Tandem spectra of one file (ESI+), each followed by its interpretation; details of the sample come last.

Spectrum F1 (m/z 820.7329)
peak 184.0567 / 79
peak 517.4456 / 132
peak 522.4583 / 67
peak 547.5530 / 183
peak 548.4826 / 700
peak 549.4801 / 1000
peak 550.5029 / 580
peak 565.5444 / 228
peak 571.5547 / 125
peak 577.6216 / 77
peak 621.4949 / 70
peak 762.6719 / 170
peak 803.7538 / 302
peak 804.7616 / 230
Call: Best ion formula, uncertain: C51H98NO6+. tR 4063 s.

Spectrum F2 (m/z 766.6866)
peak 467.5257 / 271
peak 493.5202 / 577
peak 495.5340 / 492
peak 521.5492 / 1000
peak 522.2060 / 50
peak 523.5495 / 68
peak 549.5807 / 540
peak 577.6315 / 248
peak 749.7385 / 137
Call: The ion is C47H92NO6+. Class: Glycerolipids. This scan alone may not settle the call. Confidence 0.98. tR 4056 s.

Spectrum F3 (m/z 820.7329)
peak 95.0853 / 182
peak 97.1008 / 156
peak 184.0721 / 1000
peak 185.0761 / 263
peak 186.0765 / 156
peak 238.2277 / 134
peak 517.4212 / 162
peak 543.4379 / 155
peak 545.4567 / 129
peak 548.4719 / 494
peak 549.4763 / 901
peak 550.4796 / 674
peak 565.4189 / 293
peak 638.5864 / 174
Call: Low-mass fragments fit 97.1008 C7H13+, 95.0853 C7H11+. tR 4063 s.

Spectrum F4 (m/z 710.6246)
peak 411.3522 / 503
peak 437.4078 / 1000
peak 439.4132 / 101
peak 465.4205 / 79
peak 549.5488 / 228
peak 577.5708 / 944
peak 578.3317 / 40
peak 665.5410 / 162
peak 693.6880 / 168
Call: The ion is C43H84NO6+. This scan alone may not settle the call. tR 3896 s.

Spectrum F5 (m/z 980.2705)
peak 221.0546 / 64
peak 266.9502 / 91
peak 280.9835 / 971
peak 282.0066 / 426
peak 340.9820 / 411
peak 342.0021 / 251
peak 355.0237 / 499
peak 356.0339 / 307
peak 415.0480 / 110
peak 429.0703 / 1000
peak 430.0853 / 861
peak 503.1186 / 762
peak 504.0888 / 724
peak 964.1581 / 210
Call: Reads as siloxane background ion. This scan alone may not settle the call. Confidence 0.93. tR 3986 s.

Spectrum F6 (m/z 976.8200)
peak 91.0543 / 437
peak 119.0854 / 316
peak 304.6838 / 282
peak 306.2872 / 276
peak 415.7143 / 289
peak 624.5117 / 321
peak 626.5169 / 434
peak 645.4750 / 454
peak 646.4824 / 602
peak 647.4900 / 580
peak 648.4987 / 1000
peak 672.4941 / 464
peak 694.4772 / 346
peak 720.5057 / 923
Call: Best ion formula, uncertain: C63H108NO6+. The selected precursor is its M+2 isotope peak. tR 4119 s.

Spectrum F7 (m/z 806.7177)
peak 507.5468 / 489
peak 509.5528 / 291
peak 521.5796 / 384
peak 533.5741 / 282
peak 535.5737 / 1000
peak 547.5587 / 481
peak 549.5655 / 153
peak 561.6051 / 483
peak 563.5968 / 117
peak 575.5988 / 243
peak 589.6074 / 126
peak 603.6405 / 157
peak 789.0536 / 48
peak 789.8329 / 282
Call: Best ion formula, uncertain: C50H96NO6+. tR 4099 s.

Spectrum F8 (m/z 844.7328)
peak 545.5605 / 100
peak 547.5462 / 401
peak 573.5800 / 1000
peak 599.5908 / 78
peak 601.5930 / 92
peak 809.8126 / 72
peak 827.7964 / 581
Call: The ion is C53H98NO6+. This scan alone may not settle the call. Confidence 0.97. tR 4082 s.
Peak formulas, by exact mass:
545.5605: C38H73O+
599.5908: C38H79O4+

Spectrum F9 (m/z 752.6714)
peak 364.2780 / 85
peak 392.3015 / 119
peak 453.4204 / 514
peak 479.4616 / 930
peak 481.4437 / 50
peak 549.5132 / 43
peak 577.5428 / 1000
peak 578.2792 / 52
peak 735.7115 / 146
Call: The ion is C46H90NO6+. This scan alone may not settle the call. tR 4030 s.

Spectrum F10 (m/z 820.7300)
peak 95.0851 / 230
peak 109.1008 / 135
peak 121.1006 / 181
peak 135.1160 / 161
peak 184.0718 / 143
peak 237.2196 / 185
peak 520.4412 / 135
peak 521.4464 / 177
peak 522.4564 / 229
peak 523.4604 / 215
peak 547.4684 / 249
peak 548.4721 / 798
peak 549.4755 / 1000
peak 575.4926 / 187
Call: Best ion formula, uncertain: C51H98NO6+. This scan alone may not settle the call. tR 4069 s.

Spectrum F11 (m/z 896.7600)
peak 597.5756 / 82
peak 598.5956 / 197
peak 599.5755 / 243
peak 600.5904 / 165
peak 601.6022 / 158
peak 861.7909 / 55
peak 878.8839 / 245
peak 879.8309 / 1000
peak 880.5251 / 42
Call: Best ion formula, uncertain: C55H103NNaO6+. This ion alone may not settle the call. Much of the strong signal is not assigned to this ion. tR 4061 s.

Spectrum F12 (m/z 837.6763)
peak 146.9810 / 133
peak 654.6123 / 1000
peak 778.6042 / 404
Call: Likely the lipid SM 42:1;O2 (C47H95N2O6P, [M+Na]+). Confidence 0.83. tR 3895 s.
Peak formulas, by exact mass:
146.9810: C2H5NaO4P+
778.6042: C44H86NNaO6P+ loss of C3H9N

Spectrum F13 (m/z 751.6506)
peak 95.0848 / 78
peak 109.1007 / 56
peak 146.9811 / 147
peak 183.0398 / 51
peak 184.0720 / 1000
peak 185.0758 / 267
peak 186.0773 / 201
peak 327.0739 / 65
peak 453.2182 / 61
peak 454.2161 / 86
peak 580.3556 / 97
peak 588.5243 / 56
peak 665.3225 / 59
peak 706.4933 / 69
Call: Low-mass fragments fit 109.1007 C8H13+, 95.0848 C7H11+. tR 3906 s.

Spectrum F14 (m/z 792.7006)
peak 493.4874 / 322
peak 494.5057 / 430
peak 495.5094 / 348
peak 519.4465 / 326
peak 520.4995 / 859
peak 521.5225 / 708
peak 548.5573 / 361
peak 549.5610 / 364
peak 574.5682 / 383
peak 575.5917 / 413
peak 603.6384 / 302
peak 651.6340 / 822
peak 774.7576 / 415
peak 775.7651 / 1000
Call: Best ion formula, uncertain: C49H94NO6+. tR 3997 s.

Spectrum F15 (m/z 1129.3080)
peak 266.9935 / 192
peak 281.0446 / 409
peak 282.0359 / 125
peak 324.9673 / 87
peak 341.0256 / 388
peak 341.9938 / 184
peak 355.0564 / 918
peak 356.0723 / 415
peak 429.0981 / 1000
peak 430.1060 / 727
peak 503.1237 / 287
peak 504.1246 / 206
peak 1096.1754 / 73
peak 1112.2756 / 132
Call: Reads as siloxane background ion. This scan alone may not settle the call. Confidence 0.93. tR 4091 s.

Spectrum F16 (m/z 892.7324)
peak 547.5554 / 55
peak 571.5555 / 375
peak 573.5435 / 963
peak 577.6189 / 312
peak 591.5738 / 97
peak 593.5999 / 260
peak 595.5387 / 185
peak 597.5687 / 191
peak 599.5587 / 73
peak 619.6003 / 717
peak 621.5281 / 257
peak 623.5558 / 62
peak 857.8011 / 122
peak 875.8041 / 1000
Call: Best ion formula, uncertain: C57H98NO6+. Confidence 0.80. tR 4026 s.
Peak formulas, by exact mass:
573.5435: C35H73O5+
593.5999: C43H77+
595.5387: C41H71O2+
599.5587: C37H75O5+
619.6003: C41H79O3+
621.5281: C38H71NO5+•
623.5558: C39H75O5+

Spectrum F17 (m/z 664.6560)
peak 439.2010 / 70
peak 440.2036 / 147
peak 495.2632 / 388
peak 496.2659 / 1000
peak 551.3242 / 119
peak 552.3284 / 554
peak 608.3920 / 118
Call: Best ion formula, uncertain: C43H86NO3+. Much of the strong signal is not assigned to this ion. tR 3922 s.

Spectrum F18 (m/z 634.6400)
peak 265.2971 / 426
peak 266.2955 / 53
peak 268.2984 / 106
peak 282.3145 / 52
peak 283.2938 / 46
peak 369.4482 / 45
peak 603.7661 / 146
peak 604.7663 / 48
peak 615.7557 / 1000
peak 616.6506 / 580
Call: Reads as inorganic or metal-containing ion. Confidence 0.80. tR 3857 s.

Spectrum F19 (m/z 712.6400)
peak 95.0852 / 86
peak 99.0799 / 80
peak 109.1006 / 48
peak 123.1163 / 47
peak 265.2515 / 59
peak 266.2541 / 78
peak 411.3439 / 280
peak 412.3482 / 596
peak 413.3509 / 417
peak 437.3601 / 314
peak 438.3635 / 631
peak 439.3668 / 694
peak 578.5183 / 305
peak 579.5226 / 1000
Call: Best ion formula, uncertain: C43H86NO6+. tR 3905 s.

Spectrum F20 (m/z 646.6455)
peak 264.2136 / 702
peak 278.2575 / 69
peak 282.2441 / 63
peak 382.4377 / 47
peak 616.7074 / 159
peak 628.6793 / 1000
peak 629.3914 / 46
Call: The ion is C43H84NO2+. This scan alone may not settle the call. Much of the strong signal is not assigned to this ion. tR 3921 s.

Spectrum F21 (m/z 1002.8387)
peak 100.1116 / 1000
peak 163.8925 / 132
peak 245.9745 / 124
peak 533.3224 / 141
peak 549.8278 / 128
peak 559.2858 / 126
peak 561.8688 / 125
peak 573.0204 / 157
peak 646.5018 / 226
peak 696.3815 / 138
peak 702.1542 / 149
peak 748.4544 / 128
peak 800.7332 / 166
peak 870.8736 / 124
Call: Best ion formula, uncertain: C65H112NO6+. tR 4117 s.

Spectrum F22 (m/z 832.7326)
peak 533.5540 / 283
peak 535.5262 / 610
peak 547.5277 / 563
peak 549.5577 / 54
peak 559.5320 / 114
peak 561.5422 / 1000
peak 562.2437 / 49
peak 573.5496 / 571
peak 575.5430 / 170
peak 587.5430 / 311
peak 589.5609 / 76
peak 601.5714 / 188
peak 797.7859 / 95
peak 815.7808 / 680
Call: Best ion formula, uncertain: C52H98NO6+. tR 4108 s.

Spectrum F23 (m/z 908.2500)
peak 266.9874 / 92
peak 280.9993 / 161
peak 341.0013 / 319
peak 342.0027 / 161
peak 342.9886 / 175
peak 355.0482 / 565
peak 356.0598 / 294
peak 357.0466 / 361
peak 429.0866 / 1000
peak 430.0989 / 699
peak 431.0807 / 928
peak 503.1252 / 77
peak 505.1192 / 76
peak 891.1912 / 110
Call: Reads as siloxane background ion. This scan alone may not settle the call. Confidence 0.93. tR 3914 s.

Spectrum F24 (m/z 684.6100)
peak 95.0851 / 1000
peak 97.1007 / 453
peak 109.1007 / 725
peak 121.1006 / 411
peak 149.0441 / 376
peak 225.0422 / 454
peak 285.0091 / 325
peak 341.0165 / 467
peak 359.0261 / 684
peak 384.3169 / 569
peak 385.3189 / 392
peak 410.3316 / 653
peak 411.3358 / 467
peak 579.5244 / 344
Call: Best ion formula, uncertain: C41H82NO6+. tR 3797 s.

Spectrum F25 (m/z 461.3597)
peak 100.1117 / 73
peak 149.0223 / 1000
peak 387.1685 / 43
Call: C29H49O4+; most likely C29H48O4 as [M+H]+. No structure assigned. Class: Benzene and substituted derivatives. Confidence 0.91. tR 3924 s.
Chance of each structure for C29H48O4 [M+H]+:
1-O-decyl 2-O-undecyl benzene-1,2-dicarboxylate, CCCCCCCCCCCOC(=O)c1ccccc1C(=O)OCCCCCCCCCC, p=16%
2-henicosoxycarbonylbenzoic acid, CCCCCCCCCCCCCCCCCCCCCOC(=O)c1ccccc1C(=O)O, p=10%
2-O-heptan-2-yl 1-O-tetradecyl benzene-1,2-dicarboxylate, CCCCCCCCCCCCCCOC(=O)c1ccccc1C(=O)OC(C)CCCCC, p=3%
something else, p=71%
Peak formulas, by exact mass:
149.0223: C8H5O3+

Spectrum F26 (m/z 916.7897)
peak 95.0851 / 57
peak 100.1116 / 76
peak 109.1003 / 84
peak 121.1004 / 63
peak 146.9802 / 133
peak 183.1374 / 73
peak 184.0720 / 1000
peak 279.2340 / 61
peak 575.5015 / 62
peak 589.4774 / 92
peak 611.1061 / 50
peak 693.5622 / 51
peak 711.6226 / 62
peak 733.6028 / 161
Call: Low-mass fragments fit 121.1004 C9H13+, 109.1003 C8H13+, 100.1116 C6H14N+, 95.0851 C7H11+. tR 3917 s.

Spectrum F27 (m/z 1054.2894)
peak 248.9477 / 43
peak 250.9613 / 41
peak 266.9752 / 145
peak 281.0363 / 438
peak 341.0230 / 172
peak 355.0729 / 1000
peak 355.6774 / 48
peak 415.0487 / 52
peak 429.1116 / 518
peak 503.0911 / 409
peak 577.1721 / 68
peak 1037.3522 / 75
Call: Reads as siloxane background ion. This scan alone may not settle the call. Confidence 0.93. tR 4045 s.

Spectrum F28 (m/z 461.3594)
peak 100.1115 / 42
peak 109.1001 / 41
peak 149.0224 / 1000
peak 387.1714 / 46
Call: C29H49O4+; most likely C29H48O4 as [M+H]+. No structure assigned. Class: Benzene and substituted derivatives. This scan alone may not settle the call. Confidence 0.86. tR 3847 s.
Chance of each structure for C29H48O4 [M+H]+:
1-O-decyl 2-O-undecyl benzene-1,2-dicarboxylate, CCCCCCCCCCCOC(=O)c1ccccc1C(=O)OCCCCCCCCCC, p=13%
2-henicosoxycarbonylbenzoic acid, CCCCCCCCCCCCCCCCCCCCCOC(=O)c1ccccc1C(=O)O, p=8%
something else, p=79%
Peak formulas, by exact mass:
109.1001: C8H13+
149.0224: C8H5O3+

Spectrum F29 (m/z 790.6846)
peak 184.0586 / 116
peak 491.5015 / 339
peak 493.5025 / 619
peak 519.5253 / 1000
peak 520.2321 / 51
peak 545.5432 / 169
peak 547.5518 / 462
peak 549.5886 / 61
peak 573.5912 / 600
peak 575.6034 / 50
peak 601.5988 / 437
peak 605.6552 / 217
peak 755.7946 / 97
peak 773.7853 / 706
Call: The ion is C49H92NO6+. This scan alone may not settle the call. tR 3998 s.

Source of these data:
Organism: Mus musculus
Acquired on: LTQ Orbitrap Velos
Study design: Mouse lungs were collected after infection with wild-type H7N9 influenza virus, mutant H7N9 viruses or mock inoculum. Lipidomics was measured at 1, 2, 4 and 7 days post infection to follow the host lipid response over time.
Preparation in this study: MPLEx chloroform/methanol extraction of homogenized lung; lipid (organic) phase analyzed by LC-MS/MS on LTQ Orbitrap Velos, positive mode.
Material: lung
Method: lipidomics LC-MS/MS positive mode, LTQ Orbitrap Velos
Time: 7 days
Dataset: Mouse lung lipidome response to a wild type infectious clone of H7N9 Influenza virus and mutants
Keywords: omics, lipidomics, H7N9
MassIVE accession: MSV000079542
